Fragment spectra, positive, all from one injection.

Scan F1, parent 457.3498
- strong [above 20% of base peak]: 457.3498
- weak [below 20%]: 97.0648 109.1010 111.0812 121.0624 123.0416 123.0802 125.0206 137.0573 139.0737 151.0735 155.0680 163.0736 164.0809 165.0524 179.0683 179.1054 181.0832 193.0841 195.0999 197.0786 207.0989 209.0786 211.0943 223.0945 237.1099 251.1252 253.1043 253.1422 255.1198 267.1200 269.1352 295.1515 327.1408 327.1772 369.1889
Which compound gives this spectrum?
Ion formula probably C24H50NaO6+. This ion alone may not settle the call. Retention 11.4 min.
Fragment ions: m/z 457.3498 precursor; m/z 155.0680 C6H12NaO3+; m/z 139.0737 C6H12NaO2+; m/z 111.0812 C7H11O+; m/z 109.1010 C8H13+; m/z 97.0648 C6H9O+

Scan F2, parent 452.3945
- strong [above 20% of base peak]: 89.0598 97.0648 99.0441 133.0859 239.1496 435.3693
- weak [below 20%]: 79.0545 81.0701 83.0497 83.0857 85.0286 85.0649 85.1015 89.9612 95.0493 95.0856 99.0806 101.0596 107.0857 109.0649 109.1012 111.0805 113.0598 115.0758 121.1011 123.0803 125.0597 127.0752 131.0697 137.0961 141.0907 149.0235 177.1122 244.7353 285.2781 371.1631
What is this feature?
Likely formula C24H50O6 ([M+NH4]+, ion C24H54NO6+). Retention 11.4 min.
Structure candidates for C24H50O6 [M+NH4]+, most likely first: 0.29 CCCCCCCCCCCCCCOCCOCCOCCOCCOCCO; 0.71 other
Fragment ions: m/z 435.3693 C24H51O6+ loss of NH3; m/z 239.1496 C10H23O6+; m/z 141.0907 C8H13O2+; m/z 137.0961 C9H13O+; m/z 131.0697 C6H11O3+; m/z 127.0752 C7H11O2+; m/z 125.0597 C7H9O2+; m/z 121.1011 C9H13+; m/z 115.0758 C6H11O2+; m/z 113.0598 C6H9O2+; m/z 111.0805 C7H11O+; m/z 109.1012 C8H13+; m/z 109.0649 C7H9O+; m/z 107.0857 C8H11+; m/z 101.0596 C5H9O2+; m/z 99.0806 C6H11O+; m/z 99.0441 C5H7O2+; m/z 97.0648 C6H9O+; m/z 95.0856 C7H11+; m/z 95.0493 C6H7O+; m/z 85.1015 C6H13+; m/z 85.0649 C5H9O+; m/z 85.0286 C4H5O2+; m/z 83.0857 C6H11+; m/z 83.0497 C5H7O+; m/z 81.0701 C6H9+; m/z 79.0545 C6H7+

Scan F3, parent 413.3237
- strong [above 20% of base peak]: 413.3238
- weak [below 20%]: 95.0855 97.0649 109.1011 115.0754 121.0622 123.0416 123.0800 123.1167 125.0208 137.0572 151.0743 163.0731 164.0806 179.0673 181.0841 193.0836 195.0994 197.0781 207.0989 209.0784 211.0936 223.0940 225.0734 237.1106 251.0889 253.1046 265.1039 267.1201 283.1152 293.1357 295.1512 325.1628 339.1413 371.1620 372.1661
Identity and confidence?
Ion formula probably C22H46NaO5+. This ion alone may not settle the call. Retention 11.4 min.

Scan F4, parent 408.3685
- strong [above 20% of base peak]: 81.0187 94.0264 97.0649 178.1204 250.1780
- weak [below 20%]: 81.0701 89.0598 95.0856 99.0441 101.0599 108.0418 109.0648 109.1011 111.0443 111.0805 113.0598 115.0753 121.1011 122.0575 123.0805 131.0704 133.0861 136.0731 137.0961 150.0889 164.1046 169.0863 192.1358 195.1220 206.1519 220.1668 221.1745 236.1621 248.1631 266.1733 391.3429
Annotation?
Likely formula C22H46O5 ([M+NH4]+, ion C22H50NO5+). Retention 11.4 min.
Structure candidates for C22H46O5 [M+NH4]+, most likely first: 0.41 2-[2-[2-(2-tetradecoxyethoxy)ethoxy]ethoxy]ethanol, CCCCCCCCCCCCCCOCCOCCOCCOCCO; 0.59 other
Fragment ions: m/z 391.3429 C22H47O5+ loss of NH3; m/z 221.1745 C11H25O4+ loss of C11H25NO; m/z 195.1220 C8H19O5+; m/z 131.0704 C6H11O3+; m/z 121.1011 C9H13+; m/z 115.0753 C6H11O2+; m/z 113.0598 C6H9O2+; m/z 111.0805 C7H11O+; m/z 111.0443 C6H7O2+; m/z 109.1011 C8H13+; m/z 109.0648 C7H9O+; m/z 101.0599 C5H9O2+; m/z 99.0441 C5H7O2+; m/z 97.0649 C6H9O+; m/z 95.0856 C7H11+; m/z 81.0701 C6H9+; m/z 81.0187 CH5O4+

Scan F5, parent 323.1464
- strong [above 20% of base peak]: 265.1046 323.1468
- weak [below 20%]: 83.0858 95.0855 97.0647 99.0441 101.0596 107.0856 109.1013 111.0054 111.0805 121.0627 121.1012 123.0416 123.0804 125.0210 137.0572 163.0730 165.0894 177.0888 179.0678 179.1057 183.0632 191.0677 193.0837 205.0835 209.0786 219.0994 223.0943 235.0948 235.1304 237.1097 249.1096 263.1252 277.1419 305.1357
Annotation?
Likely formula C15H24O6 ([M+Na]+, ion C15H24NaO6+). Retention 11.4 min.
Fragment ions: m/z 323.1468 precursor; m/z 277.1419 C14H22NaO4+ loss of CH2O2; m/z 265.1046 C12H18NaO5+ loss of C3H6O; m/z 263.1252 C13H20NaO4+ loss of C2H4O2; m/z 249.1096 C12H18NaO4+ loss of C3H6O2; m/z 237.1097 C11H18NaO4+ loss of C4H6O2; m/z 235.1304 C12H20NaO3+ loss of C3H4O3; m/z 223.0943 C10H16NaO4+ loss of C5H8O2; m/z 219.0994 C11H16NaO3+ loss of C4H8O3; m/z 209.0786 C9H14NaO4+ loss of C6H10O2; m/z 193.0837 C9H14NaO3+ loss of C6H10O3; m/z 191.0677 C9H12NaO3+ loss of C6H12O3; m/z 179.0678 C8H12NaO3+ loss of C7H12O3; m/z 177.0888 C9H14NaO2+ loss of C6H10O4; m/z 137.0572 C6H10NaO2+ loss of C9H14O4; m/z 123.0416 C5H8NaO2+

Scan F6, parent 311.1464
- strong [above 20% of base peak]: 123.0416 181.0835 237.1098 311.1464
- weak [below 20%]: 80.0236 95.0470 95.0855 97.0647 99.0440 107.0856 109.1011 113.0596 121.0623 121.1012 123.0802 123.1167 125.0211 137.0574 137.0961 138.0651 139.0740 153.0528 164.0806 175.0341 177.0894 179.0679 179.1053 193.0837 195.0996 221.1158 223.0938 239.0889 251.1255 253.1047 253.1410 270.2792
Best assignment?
Likely formula C14H24O6 ([M+Na]+, ion C14H24NaO6+). Retention 11.4 min.
Fragment ions: m/z 311.1464 precursor; m/z 253.1410 C12H22NaO4+ loss of C2H2O2; m/z 253.1047 C11H18NaO5+ loss of C3H6O; m/z 251.1255 C12H20NaO4+ loss of C2H4O2; m/z 237.1098 C11H18NaO4+ loss of C3H6O2; m/z 223.0938 C10H16NaO4+ loss of C4H8O2; m/z 221.1158 C11H18NaO3+ loss of C3H6O3; m/z 195.0996 C9H16NaO3+ loss of C5H8O3; m/z 193.0837 C9H14NaO3+ loss of C5H10O3; m/z 181.0835 C8H14NaO3+ loss of C6H10O3; m/z 179.0679 C8H12NaO3+ loss of C6H12O3; m/z 177.0894 C9H14NaO2+ loss of C5H10O4; m/z 139.0740 C6H12NaO2+ loss of C8H12O4; m/z 137.0961 C9H13O+ loss of C5H11NaO5; m/z 137.0574 C6H10NaO2+ loss of C8H14O4; m/z 125.0211 C4H6NaO3+ loss of C10H18O3; m/z 123.0416 C5H8NaO2+ loss of C9H16O4; m/z 121.1012 C9H13+ loss of C5H11NaO6; m/z 121.0623 C6H10NaO+ loss of C8H14O5; m/z 113.0596 C6H9O2+ loss of C8H15NaO4; m/z 109.1011 C8H13+; m/z 107.0856 C8H11+; m/z 99.0440 C5H7O2+; m/z 97.0647 C6H9O+; m/z 95.0855 C7H11+; m/z 95.0470 C4H8NaO+

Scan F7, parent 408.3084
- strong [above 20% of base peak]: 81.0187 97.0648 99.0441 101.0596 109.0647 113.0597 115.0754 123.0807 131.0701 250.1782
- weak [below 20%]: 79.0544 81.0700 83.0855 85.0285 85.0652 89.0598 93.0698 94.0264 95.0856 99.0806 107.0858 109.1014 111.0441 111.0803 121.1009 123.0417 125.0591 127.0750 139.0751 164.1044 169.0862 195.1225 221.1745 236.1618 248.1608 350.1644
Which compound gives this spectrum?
Likely formula C22H43NO4 ([M+Na]+, ion C22H43NNaO4+). A better scan would help confirm this. Retention 11.4 min.
Fragment ions: m/z 250.1782 C13H25NNaO2+ loss of C9H18O2; m/z 236.1618 C12H23NNaO2+ loss of C10H20O2; m/z 221.1745 C11H25O4+ loss of C11H18NNa; m/z 169.0862 C9H13O3+; m/z 164.1044 C8H15NNaO+; m/z 139.0751 C8H11O2+; m/z 131.0701 C6H11O3+; m/z 127.0750 C7H11O2+; m/z 125.0591 C7H9O2+; m/z 123.0417 C5H8NaO2+; m/z 121.1009 C9H13+; m/z 115.0754 C6H11O2+; m/z 113.0597 C6H9O2+; m/z 111.0803 C7H11O+; m/z 111.0441 C6H7O2+; m/z 109.1014 C8H13+; m/z 109.0647 C7H9O+; m/z 107.0858 C8H11+; m/z 101.0596 C5H9O2+; m/z 99.0806 C6H11O+; m/z 99.0441 C5H7O2+; m/z 97.0648 C6H9O+; m/z 95.0856 C7H11+; m/z 94.0264 C3H5NNaO+; m/z 93.0698 C7H9+; m/z 85.0652 C5H9O+; m/z 85.0285 C4H5O2+; m/z 83.0855 C6H11+; m/z 81.0700 C6H9+; m/z 81.0187 CH5O4+; m/z 79.0544 C6H7+

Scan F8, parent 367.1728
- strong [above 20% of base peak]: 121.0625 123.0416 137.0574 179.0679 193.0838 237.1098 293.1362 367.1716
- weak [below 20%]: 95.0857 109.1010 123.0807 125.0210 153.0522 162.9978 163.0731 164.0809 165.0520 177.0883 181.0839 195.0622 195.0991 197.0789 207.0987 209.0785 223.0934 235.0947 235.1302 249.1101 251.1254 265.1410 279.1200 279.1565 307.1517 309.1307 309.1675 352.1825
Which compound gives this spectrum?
Likely formula C17H28O7 ([M+Na]+, ion C17H28NaO7+). Retention 11.4 min.
Fragment ions: m/z 367.1716 precursor; m/z 309.1675 C15H26NaO5+ loss of C2H2O2; m/z 309.1307 C14H22NaO6+ loss of C3H6O; m/z 307.1517 C15H24NaO5+ loss of C2H4O2; m/z 293.1362 C14H22NaO5+ loss of C3H6O2; m/z 279.1565 C14H24NaO4+ loss of C3H4O3; m/z 279.1200 C13H20NaO5+ loss of C4H8O2; m/z 265.1410 C13H22NaO4+ loss of C4H6O3; m/z 251.1254 C12H20NaO4+ loss of C5H8O3; m/z 249.1101 C12H18NaO4+ loss of C5H10O3; m/z 237.1098 C11H18NaO4+ loss of C6H10O3; m/z 235.1302 C12H20NaO3+ loss of C5H8O4; m/z 235.0947 C11H16NaO4+ loss of C6H12O3; m/z 223.0934 C10H16NaO4+ loss of C7H12O3; m/z 209.0785 C9H14NaO4+ loss of C8H14O3; m/z 207.0987 C10H16NaO3+ loss of C7H12O4; m/z 197.0789 C8H14NaO4+ loss of C9H14O3; m/z 195.0991 C9H16NaO3+ loss of C8H12O4; m/z 195.0622 C8H12NaO4+ loss of C9H16O3; m/z 193.0838 C9H14NaO3+ loss of C8H14O4; m/z 181.0839 C8H14NaO3+ loss of C9H14O4; m/z 179.0679 C8H12NaO3+ loss of C9H16O4; m/z 177.0883 C9H14NaO2+ loss of C8H14O5; m/z 165.0520 C7H10NaO3+; m/z 163.0731 C8H12NaO2+; m/z 153.0522 C6H10NaO3+; m/z 137.0574 C6H10NaO2+; m/z 125.0210 C4H6NaO3+; m/z 123.0416 C5H8NaO2+; m/z 121.0625 C6H10NaO+; m/z 109.1010 C8H13+; m/z 95.0857 C7H11+

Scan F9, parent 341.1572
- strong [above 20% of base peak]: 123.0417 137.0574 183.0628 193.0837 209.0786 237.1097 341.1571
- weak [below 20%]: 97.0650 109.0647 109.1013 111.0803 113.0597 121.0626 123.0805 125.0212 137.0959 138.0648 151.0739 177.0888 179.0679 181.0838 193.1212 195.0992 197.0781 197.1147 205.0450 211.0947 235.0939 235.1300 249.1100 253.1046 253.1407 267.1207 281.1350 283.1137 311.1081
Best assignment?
Likely formula C15H26O7 ([M+Na]+, ion C15H26NaO7+). Retention 11.4 min.
Fragment ions: m/z 341.1571 precursor; m/z 267.1207 C12H20NaO5+ loss of C3H6O2; m/z 253.1407 C12H22NaO4+ loss of C3H4O3; m/z 253.1046 C11H18NaO5+ loss of C4H8O2; m/z 249.1100 C12H18NaO4+ loss of C3H8O3; m/z 237.1097 C11H18NaO4+ loss of C4H8O3; m/z 235.1300 C12H20NaO3+ loss of C3H6O4; m/z 235.0939 C11H16NaO4+ loss of C4H10O3; m/z 211.0947 C9H16NaO4+ loss of C6H10O3; m/z 209.0786 C9H14NaO4+ loss of C6H12O3; m/z 197.1147 C9H18NaO3+ loss of C6H8O4; m/z 197.0781 C8H14NaO4+ loss of C7H12O3; m/z 195.0992 C9H16NaO3+ loss of C6H10O4; m/z 193.0837 C9H14NaO3+ loss of C6H12O4; m/z 183.0628 C7H12NaO4+ loss of C8H14O3; m/z 181.0838 C8H14NaO3+ loss of C7H12O4; m/z 179.0679 C8H12NaO3+ loss of C7H14O4; m/z 177.0888 C9H14NaO2+ loss of C6H12O5; m/z 151.0739 C7H12NaO2+ loss of C8H14O5; m/z 137.0959 C9H13O+; m/z 137.0574 C6H10NaO2+; m/z 125.0212 C4H6NaO3+; m/z 123.0417 C5H8NaO2+; m/z 121.0626 C6H10NaO+; m/z 113.0597 C6H9O2+; m/z 111.0803 C7H11O+; m/z 109.1013 C8H13+; m/z 109.0647 C7H9O+; m/z 97.0650 C6H9O+

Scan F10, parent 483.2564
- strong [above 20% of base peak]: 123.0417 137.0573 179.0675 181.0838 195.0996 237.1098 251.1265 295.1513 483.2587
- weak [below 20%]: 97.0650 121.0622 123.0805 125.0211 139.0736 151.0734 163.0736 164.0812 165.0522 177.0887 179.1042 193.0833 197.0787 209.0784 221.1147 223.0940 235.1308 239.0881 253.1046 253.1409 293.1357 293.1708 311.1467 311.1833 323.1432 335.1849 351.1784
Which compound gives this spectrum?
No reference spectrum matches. Ranked ion formulas (unconfirmed): C23H40NaO9+ (score 0.31, explains 95%). By mass alone: 97.0650 C6H9O+. Retention 11.5 min.

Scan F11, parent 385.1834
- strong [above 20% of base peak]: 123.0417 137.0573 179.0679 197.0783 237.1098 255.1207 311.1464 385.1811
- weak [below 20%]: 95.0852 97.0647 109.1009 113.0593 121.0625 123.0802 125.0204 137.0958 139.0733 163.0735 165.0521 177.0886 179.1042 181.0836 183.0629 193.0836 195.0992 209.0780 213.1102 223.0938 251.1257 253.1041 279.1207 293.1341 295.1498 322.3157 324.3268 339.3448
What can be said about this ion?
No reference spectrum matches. Ranked ion formulas (unconfirmed): C17H30NaO8+ (score 0.28, explains 87%). By mass alone: 113.0593 C6H9O2+, 97.0647 C6H9O+, 95.0852 C7H11+. Retention 11.5 min.

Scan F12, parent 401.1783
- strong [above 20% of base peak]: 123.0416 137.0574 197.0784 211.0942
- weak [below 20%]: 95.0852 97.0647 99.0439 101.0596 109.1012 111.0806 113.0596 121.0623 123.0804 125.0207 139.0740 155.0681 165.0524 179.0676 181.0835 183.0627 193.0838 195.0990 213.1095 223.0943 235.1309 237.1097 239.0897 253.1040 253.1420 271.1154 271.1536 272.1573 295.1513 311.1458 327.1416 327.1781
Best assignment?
Likely formula C17H30O9 ([M+Na]+, ion C17H30NaO9+). Retention 11.5 min.
Fragment ions: m/z 327.1416 C14H24NaO7+ loss of C3H6O2; m/z 271.1154 C11H20NaO6+ loss of C6H10O3; m/z 253.1420 C12H22NaO4+ loss of C5H8O5; m/z 253.1040 C11H18NaO5+ loss of C6H12O4; m/z 237.1097 C11H18NaO4+ loss of C6H12O5; m/z 211.0942 C9H16NaO4+ loss of C8H14O5; m/z 197.0784 C8H14NaO4+; m/z 195.0990 C9H16NaO3+; m/z 193.0838 C9H14NaO3+; m/z 181.0835 C8H14NaO3+; m/z 179.0676 C8H12NaO3+; m/z 165.0524 C7H10NaO3+; m/z 139.0740 C6H12NaO2+; m/z 137.0574 C6H10NaO2+; m/z 125.0207 C4H6NaO3+; m/z 123.0416 C5H8NaO2+; m/z 121.0623 C6H10NaO+; m/z 109.1012 C8H13+; m/z 97.0647 C6H9O+

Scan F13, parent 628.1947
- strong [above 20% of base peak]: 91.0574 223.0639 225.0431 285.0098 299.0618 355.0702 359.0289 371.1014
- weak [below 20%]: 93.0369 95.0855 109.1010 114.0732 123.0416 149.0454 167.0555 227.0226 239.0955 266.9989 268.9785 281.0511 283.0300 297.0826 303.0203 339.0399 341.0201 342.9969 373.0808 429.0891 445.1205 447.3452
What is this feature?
Likely siloxane background ion. Retention 11.5 min.

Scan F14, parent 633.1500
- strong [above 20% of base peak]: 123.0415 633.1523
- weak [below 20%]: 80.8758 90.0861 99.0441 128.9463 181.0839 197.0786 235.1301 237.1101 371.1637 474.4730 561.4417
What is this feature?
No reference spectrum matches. Ranked ion formulas (unconfirmed): C32H31ClNaO10+ (score 0.28, explains 66%). By mass alone: 99.0441 C5H7O2+. Retention 11.5 min.

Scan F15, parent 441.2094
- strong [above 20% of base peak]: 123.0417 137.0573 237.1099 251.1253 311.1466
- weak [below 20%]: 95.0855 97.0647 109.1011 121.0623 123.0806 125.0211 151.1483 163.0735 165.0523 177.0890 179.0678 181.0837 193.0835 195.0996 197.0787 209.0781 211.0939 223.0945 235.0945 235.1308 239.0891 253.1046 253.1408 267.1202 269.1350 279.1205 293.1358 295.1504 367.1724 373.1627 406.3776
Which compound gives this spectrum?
Likely formula C20H34O9 ([M+Na]+, ion C20H34NaO9+). Retention 11.6 min.
Fragment ions: m/z 367.1724 C17H28NaO7+ loss of C3H6O2; m/z 311.1466 C14H24NaO6+ loss of C6H10O3; m/z 293.1358 C14H22NaO5+ loss of C6H12O4; m/z 279.1205 C13H20NaO5+ loss of C7H14O4; m/z 267.1202 C12H20NaO5+ loss of C8H14O4; m/z 253.1408 C12H22NaO4+ loss of C8H12O5; m/z 253.1046 C11H18NaO5+ loss of C9H16O4; m/z 251.1253 C12H20NaO4+ loss of C8H14O5; m/z 239.0891 C10H16NaO5+; m/z 237.1099 C11H18NaO4+; m/z 235.1308 C12H20NaO3+; m/z 235.0945 C11H16NaO4+; m/z 223.0945 C10H16NaO4+; m/z 211.0939 C9H16NaO4+; m/z 209.0781 C9H14NaO4+; m/z 197.0787 C8H14NaO4+; m/z 195.0996 C9H16NaO3+; m/z 193.0835 C9H14NaO3+; m/z 181.0837 C8H14NaO3+; m/z 179.0678 C8H12NaO3+; m/z 177.0890 C9H14NaO2+; m/z 165.0523 C7H10NaO3+; m/z 163.0735 C8H12NaO2+; m/z 151.1483 C11H19+; m/z 137.0573 C6H10NaO2+; m/z 125.0211 C4H6NaO3+; m/z 123.0417 C5H8NaO2+; m/z 121.0623 C6H10NaO+; m/z 109.1011 C8H13+; m/z 97.0647 C6H9O+; m/z 95.0855 C7H11+

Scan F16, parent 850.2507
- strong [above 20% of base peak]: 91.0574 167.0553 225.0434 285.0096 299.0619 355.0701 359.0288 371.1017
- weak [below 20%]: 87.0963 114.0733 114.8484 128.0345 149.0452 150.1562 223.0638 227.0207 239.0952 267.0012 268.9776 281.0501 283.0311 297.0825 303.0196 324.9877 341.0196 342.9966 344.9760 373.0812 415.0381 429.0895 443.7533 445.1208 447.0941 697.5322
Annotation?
Likely siloxane background ion. Retention 11.6 min.

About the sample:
Source given for the study: environmental samples
Instrument: Q Exactive
Sample: time: initial; material: seawater dissolved organic matter extract; setting: dark incubation experiment; extract: PPL solid-phase extraction, methanol eluate
Title: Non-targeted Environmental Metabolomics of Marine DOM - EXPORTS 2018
